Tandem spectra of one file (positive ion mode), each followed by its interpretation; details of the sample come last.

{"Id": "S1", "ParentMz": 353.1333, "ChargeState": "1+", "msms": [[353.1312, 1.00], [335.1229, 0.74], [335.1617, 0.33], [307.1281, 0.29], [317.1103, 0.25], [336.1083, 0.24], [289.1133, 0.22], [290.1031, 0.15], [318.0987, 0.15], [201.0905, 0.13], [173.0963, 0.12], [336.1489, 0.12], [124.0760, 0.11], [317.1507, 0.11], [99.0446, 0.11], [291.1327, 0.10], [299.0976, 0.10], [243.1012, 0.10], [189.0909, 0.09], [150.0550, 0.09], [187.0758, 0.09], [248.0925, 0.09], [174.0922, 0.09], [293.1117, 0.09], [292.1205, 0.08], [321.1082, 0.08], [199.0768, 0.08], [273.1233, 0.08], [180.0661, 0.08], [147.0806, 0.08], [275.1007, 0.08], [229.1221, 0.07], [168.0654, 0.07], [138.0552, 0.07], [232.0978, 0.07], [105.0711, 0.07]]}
Reads as metal adduct ion. Elutes at 2.4 min.

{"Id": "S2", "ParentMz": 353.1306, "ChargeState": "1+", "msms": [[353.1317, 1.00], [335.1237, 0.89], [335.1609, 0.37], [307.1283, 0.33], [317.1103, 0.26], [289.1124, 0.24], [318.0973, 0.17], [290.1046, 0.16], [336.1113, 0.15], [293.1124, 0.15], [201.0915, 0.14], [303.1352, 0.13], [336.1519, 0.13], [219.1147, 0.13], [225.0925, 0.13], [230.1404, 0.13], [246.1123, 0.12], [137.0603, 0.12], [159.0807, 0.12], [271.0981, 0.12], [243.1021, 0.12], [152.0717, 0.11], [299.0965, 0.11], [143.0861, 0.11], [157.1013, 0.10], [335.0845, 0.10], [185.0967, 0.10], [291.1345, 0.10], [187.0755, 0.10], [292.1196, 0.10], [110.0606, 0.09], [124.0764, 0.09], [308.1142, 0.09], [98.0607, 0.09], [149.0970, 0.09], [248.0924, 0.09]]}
Reads as metal adduct ion. Elutes at 2.5 min.

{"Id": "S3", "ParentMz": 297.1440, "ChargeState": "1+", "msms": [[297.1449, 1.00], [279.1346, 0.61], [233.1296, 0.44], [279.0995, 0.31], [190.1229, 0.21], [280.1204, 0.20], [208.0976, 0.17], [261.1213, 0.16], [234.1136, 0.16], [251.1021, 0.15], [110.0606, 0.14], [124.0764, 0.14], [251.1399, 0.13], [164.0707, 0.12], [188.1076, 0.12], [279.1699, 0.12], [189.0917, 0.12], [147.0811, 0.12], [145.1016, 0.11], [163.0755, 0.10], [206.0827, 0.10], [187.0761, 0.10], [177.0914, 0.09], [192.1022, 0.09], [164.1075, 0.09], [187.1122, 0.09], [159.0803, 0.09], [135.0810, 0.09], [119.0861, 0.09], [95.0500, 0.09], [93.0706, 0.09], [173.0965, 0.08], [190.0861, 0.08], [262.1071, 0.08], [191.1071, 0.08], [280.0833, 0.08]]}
Ion formula probably C14H21N2O5+. Elutes at 2.5 min.
Peak formulas, by exact mass: m/z 93.0706 C7H9+ | m/z 95.0500 C6H7O+ | m/z 110.0606 C6H8NO+ | m/z 119.0861 C9H11+ | m/z 124.0764 C7H10NO+ | m/z 135.0810 C9H11O+ | m/z 145.1016 C11H13+ | m/z 147.0811 C10H11O+ | m/z 159.0803 C11H11O+ | m/z 163.0755 C10H11O2+ | m/z 164.0707 C9H10NO2+ | m/z 164.1075 C10H14NO+ | m/z 173.0965 C12H13O+ | m/z 177.0914 C11H13O2+ | m/z 187.0761 C12H11O2+ | m/z 187.1122 C13H15O+ | m/z 188.1076 C12H14NO+ | m/z 189.0917 C12H13O2+ | m/z 190.0861 C11H12NO2+ | m/z 190.1229 C12H16NO+ | m/z 191.1071 C12H15O2+ | m/z 192.1022 C11H14NO2+ | m/z 206.0827 C11H12NO3+ loss of C3H9NO2 | m/z 208.0976 C11H14NO3+ loss of C3H7NO2 | m/z 233.1296 C13H17N2O2+ loss of CH2O2 + H2O | m/z 234.1136 C13H16NO3+ loss of CH5NO2 | m/z 251.1399 C13H19N2O3+ loss of CH2O2 | m/z 279.1346 C14H19N2O4+ loss of H2O | m/z 280.1204 C14H18NO5+ loss of NH3 | m/z 297.1449 precursor

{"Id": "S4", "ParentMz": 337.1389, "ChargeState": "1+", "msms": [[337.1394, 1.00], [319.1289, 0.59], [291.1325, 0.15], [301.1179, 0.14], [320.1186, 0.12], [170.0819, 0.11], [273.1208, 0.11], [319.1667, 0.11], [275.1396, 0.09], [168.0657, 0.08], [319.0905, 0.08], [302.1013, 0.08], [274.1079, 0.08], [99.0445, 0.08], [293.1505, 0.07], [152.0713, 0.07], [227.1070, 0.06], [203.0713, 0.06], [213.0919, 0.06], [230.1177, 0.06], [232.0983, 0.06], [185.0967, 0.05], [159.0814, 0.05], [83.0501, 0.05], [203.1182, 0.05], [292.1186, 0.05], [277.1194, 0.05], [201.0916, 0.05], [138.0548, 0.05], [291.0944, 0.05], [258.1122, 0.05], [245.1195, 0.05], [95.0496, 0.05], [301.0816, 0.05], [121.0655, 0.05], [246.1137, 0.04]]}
Likely formula C16H20N2O6 ([M+H]+, ion C16H21N2O6+). Elutes at 2.5 min.
Peak formulas, by exact mass: m/z 83.0501 C5H7O+ | m/z 95.0496 C6H7O+ | m/z 99.0445 C5H7O2+ | m/z 121.0655 C8H9O+ | m/z 138.0548 C7H8NO2+ | m/z 152.0713 C8H10NO2+ | m/z 159.0814 C11H11O+ | m/z 168.0657 C8H10NO3+ | m/z 170.0819 C8H12NO3+ | m/z 185.0967 C13H13O+ | m/z 201.0916 C13H13O2+ | m/z 203.0713 C12H11O3+ | m/z 203.1182 C12H15N2O+ | m/z 213.0919 C14H13O2+ | m/z 227.1070 C15H15O2+ | m/z 230.1177 C14H16NO2+ | m/z 232.0983 C13H14NO3+ | m/z 246.1137 C14H16NO3+ loss of C2H5NO3 | m/z 273.1208 C12H19NO6+• | m/z 274.1079 C15H16NO4+ loss of CH5NO2 | m/z 275.1396 C15H19N2O3+ loss of CH2O3 | m/z 277.1194 C14H17N2O4+ loss of C2H4O2 | m/z 292.1186 C15H18NO5+ loss of CH3NO | m/z 293.1505 C15H21N2O4+ loss of CO2 | m/z 319.1289 C16H19N2O5+ loss of H2O | m/z 337.1394 precursor

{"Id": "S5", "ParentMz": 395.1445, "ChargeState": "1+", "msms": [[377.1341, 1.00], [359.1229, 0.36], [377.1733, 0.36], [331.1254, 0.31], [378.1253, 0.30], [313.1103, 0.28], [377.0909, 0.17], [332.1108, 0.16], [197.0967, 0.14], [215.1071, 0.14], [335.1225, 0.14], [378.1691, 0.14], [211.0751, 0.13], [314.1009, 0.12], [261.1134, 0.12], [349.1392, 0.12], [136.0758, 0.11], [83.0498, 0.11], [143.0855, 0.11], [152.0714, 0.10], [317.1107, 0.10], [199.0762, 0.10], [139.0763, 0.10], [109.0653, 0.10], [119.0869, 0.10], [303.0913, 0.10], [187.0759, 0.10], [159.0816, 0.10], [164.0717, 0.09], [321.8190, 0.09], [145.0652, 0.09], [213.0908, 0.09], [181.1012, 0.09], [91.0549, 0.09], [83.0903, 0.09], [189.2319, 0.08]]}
Ion formula probably C19H19N6O4+. A better scan would help confirm this. Elutes at 2.5 min.

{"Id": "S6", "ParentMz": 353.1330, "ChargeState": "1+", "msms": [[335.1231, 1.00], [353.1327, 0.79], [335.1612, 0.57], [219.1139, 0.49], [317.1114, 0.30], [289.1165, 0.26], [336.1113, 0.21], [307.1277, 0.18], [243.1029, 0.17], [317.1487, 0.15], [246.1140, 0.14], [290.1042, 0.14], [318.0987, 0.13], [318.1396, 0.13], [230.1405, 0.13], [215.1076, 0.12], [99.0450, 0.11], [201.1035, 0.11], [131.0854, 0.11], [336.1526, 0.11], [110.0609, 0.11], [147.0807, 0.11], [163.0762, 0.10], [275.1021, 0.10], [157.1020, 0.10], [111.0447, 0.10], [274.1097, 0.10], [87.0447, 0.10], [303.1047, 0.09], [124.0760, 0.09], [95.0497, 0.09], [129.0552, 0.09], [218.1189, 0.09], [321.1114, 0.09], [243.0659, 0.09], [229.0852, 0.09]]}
Ion formula probably C16H21N2O7+. A better scan would help confirm this. Elutes at 2.6 min.

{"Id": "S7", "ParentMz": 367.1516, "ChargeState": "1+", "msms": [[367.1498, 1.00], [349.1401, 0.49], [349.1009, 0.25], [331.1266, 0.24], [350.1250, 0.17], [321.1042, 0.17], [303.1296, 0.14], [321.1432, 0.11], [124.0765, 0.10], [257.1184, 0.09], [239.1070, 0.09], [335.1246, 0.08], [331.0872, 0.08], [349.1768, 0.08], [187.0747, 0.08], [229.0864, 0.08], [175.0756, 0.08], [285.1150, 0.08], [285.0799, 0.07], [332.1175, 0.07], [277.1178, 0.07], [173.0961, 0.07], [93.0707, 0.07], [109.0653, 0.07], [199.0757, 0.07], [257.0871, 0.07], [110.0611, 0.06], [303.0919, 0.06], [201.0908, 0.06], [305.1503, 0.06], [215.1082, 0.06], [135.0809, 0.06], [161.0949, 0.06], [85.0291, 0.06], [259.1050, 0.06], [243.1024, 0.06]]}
Ion formula probably C17H23N2O7+. A better scan would help confirm this. Elutes at 2.6 min.
Peak formulas, by exact mass: m/z 85.0291 C4H5O2+ | m/z 93.0707 C7H9+ | m/z 109.0653 C7H9O+ | m/z 110.0611 C6H8NO+ | m/z 124.0765 C7H10NO+ | m/z 135.0809 C9H11O+ | m/z 173.0961 C12H13O+ | m/z 175.0756 C11H11O2+ | m/z 199.0757 C13H11O2+ | m/z 215.1082 C14H15O2+ | m/z 229.0864 C14H13O3+ | m/z 239.1070 C16H15O2+ | m/z 243.1024 C15H15O3+ | m/z 257.1184 C16H17O3+ | m/z 259.1050 C11H17NO6+• | m/z 305.1503 C16H21N2O4+ loss of CH2O3 | m/z 335.1246 C16H19N2O6+ loss of CH4O | m/z 349.1401 C17H21N2O6+ loss of H2O | m/z 350.1250 C17H20NO7+ loss of NH3 | m/z 367.1498 precursor

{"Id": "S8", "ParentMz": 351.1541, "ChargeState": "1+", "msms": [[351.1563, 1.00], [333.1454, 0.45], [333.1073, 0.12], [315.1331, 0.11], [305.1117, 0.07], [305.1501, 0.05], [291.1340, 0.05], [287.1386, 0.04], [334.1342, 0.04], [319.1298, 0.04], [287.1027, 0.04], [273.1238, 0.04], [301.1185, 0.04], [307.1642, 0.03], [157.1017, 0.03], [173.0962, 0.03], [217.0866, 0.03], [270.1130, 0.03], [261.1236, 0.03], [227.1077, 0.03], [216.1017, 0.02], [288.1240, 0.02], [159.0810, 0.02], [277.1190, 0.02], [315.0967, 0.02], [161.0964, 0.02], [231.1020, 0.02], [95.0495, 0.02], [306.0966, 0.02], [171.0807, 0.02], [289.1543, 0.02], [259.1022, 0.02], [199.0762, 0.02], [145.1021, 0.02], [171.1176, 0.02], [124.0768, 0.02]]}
Ion formula probably C17H23N2O6+. Elutes at 2.6 min.
Peak formulas, by exact mass: m/z 95.0495 C6H7O+ | m/z 124.0768 C7H10NO+ | m/z 145.1021 C11H13+ | m/z 157.1017 C12H13+ | m/z 159.0810 C11H11O+ | m/z 161.0964 C11H13O+ | m/z 171.0807 C12H11O+ | m/z 171.1176 C13H15+ | m/z 173.0962 C12H13O+ | m/z 199.0762 C13H11O2+ | m/z 217.0866 C13H13O3+ | m/z 227.1077 C15H15O2+ | m/z 231.1020 C14H15O3+ | m/z 261.1236 C14H17N2O3+ loss of C3H6O3 | m/z 270.1130 C16H16NO3+ loss of CH7NO3 | m/z 273.1238 C15H17N2O3+ loss of C2H6O3 | m/z 277.1190 C14H17N2O4+ loss of C3H6O2 | m/z 287.1027 C15H15N2O4+ loss of C2H8O2 | m/z 288.1240 C16H18NO4+ loss of CH5NO2 | m/z 291.1340 C15H19N2O4+ loss of C2H4O2 | m/z 301.1185 C16H17N2O4+ loss of CH6O2 | m/z 305.1501 C16H21N2O4+ loss of CH2O2 | m/z 319.1298 C16H19N2O5+ loss of CH4O | m/z 333.1454 C17H21N2O5+ loss of H2O | m/z 351.1563 precursor

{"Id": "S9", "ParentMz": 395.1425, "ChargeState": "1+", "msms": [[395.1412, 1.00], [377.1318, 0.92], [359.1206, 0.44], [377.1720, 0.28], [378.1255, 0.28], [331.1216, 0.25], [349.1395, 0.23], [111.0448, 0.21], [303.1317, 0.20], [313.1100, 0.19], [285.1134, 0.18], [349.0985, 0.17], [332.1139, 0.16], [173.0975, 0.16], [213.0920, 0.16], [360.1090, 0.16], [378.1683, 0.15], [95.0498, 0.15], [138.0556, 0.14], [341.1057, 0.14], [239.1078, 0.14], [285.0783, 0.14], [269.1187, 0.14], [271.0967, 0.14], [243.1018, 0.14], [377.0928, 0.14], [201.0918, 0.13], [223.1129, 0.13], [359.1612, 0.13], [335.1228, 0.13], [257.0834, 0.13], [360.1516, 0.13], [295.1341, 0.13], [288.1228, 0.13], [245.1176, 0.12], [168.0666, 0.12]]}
Neutral losses: C2H4O2 to 335.1228. By mass alone: 168.0666 C8H10NO3+, 138.0556 C7H8NO2+, 111.0448 C6H7O2+, 95.0498 C6H7O+. No confident formula. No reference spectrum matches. Elutes at 2.6 min.

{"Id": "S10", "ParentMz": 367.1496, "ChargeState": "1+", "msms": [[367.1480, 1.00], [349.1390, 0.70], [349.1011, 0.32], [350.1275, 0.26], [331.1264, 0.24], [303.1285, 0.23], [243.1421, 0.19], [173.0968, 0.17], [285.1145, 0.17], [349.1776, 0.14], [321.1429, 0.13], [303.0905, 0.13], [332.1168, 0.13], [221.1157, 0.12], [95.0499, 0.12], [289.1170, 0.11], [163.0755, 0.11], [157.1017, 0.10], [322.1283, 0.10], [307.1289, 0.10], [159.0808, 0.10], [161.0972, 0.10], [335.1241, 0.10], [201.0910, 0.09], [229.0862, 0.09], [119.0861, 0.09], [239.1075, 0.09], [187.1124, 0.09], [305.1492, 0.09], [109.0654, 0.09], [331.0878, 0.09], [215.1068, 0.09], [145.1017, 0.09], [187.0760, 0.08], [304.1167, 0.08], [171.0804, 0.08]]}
Neutral losses: CH4O to 335.1241, CH3NO to 322.1283, C2H4O2 to 307.1289. By mass alone: 157.1017 C12H13+, 145.1017 C11H13+, 119.0861 C9H11+, 109.0654 C7H9O+, 95.0499 C6H7O+. No confident formula. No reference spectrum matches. Elutes at 2.6 min.

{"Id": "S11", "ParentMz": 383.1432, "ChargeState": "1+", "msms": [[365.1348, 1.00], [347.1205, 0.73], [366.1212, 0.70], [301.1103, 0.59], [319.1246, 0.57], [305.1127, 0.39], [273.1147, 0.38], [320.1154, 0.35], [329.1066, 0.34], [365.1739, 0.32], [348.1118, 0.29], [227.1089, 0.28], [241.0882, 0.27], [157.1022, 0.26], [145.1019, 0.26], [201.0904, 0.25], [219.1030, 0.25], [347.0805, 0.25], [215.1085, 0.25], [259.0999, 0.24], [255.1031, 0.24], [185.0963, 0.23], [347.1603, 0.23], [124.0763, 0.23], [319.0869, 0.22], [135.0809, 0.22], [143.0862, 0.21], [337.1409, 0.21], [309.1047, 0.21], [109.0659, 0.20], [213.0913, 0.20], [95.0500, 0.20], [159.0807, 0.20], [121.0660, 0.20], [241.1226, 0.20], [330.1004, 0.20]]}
Neutral losses: H2O to 365.1348. By mass alone: 157.1022 C12H13+, 145.1019 C11H13+, 143.0862 C11H11+, 135.0809 C9H11O+, 124.0763 C7H10NO+, 121.0660 C8H9O+, 109.0659 C7H9O+, 95.0500 C6H7O+. No confident formula. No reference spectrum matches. Elutes at 2.6 min.

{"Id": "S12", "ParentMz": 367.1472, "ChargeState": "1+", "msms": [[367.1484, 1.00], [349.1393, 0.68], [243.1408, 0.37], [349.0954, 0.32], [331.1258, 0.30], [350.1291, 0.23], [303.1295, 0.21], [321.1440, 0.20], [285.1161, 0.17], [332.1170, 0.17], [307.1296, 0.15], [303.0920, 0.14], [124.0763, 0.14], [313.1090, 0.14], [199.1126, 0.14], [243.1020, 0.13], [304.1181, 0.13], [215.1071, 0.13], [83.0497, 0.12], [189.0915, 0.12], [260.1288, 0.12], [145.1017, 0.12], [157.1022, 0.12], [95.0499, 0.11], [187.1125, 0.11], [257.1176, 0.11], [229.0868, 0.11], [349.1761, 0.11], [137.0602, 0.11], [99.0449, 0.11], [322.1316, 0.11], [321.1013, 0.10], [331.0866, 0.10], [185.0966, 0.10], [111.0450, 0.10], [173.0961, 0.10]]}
By mass alone: 157.1022 C12H13+, 145.1017 C11H13+, 124.0763 C7H10NO+, 111.0450 C6H7O2+, 99.0449 C5H7O2+, 95.0499 C6H7O+, 83.0497 C5H7O+. No confident formula. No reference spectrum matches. Elutes at 2.6 min.

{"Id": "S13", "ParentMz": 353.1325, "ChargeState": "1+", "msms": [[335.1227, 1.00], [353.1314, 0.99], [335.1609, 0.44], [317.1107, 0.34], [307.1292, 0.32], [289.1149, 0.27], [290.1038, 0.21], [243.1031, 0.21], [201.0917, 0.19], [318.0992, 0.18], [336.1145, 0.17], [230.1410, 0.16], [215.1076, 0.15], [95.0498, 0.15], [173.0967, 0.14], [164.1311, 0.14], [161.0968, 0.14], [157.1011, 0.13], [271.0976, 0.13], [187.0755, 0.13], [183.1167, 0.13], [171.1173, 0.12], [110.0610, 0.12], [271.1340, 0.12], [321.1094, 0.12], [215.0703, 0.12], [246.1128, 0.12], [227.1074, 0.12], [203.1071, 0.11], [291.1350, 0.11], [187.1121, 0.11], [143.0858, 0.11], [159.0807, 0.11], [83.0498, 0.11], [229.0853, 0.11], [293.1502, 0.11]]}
Reads as metal adduct ion. Elutes at 2.7 min.

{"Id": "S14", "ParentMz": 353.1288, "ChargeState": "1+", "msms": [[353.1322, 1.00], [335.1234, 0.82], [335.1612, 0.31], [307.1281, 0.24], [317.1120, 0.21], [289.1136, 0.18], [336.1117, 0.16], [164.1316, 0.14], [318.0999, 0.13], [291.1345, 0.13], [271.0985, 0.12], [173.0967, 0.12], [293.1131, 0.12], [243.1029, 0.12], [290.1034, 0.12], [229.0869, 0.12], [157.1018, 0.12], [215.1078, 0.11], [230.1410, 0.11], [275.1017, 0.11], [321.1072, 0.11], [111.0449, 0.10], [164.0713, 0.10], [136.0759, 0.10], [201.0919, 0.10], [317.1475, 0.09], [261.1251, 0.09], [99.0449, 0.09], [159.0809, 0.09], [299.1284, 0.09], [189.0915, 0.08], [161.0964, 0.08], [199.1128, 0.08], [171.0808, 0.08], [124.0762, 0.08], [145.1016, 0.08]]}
Reads as metal adduct ion. Elutes at 2.7 min.

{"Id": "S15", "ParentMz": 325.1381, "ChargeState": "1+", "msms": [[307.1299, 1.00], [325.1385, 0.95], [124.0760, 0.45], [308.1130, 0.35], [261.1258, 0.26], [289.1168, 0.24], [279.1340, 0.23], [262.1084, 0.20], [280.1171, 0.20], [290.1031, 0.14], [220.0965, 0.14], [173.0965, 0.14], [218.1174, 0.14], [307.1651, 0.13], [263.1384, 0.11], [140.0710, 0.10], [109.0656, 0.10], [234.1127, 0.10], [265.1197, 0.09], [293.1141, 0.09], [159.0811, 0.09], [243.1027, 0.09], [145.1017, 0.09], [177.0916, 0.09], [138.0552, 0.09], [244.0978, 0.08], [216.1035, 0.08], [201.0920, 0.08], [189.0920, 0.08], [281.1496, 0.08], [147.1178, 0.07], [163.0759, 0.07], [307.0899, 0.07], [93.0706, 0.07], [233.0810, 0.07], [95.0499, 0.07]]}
Neutral losses: NH3 to 308.1130, 2 H2O to 289.1168, CH3NO to 280.1171, CH2O2 to 279.1340. By mass alone: 147.1178 C11H15+, 145.1017 C11H13+, 140.0710 C7H10NO2+, 124.0760 C7H10NO+, 109.0656 C7H9O+, 95.0499 C6H7O+, 93.0706 C7H9+. No confident formula. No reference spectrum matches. Elutes at 2.7 min.

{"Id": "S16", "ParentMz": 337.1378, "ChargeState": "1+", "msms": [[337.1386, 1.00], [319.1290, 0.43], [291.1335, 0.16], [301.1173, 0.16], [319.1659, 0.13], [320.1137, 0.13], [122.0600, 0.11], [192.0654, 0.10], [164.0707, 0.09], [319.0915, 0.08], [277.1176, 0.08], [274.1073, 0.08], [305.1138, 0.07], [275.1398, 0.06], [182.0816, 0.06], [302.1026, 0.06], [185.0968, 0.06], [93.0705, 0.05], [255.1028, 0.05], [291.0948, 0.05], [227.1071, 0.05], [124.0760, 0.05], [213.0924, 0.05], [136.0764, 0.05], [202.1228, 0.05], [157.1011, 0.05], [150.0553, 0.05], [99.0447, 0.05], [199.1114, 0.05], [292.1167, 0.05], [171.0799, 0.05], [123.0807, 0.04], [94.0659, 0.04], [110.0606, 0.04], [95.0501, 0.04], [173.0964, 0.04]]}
Neutral losses: H2O to 319.1290, 2 H2O to 301.1173, CH2O2 to 291.1335, C2H4O2 to 277.1176. By mass alone: 136.0764 C8H10NO+, 124.0760 C7H10NO+, 110.0606 C6H8NO+, 99.0447 C5H7O2+, 95.0501 C6H7O+, 94.0659 C6H8N+, 93.0705 C7H9+. Formula candidates: C14H22N2NaO6+, score 0.11. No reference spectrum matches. Elutes at 2.7 min.

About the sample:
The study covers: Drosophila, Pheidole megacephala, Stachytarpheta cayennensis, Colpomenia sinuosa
Mass spectrometer: Q Exactive
Preparation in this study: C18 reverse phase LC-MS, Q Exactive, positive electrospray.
Material: seawater dissolved organic matter
Latitude and longitude as deposited: 21.64 N, 158.07 W
Method: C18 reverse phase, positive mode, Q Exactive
Extract: methanol (100%)
Study: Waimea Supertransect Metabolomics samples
